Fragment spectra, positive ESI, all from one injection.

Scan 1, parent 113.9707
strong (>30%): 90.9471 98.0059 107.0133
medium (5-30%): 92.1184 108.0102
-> Reads as inorganic or metal-containing ion. A better scan would help confirm this. (p = 0.69). It comes off at 1029 s.

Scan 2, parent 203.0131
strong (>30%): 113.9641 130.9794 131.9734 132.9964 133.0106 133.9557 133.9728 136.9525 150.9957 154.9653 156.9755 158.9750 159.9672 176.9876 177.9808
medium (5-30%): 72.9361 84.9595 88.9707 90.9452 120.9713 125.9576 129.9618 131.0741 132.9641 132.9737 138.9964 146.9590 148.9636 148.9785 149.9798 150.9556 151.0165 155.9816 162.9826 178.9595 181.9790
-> Neutral losses: 3 H2O to 148.9785, CH2O2 + H2O to 138.9964. It comes off at 1030 s.

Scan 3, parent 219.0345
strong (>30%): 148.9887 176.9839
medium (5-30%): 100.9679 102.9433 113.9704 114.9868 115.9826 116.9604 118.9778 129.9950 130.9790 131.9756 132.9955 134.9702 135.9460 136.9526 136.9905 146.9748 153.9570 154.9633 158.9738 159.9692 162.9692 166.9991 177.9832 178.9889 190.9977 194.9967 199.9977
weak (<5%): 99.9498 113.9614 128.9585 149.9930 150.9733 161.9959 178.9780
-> Likely iron adduct ion: FeC7H15O4+. (p = 0.97). It comes off at 1031 s.
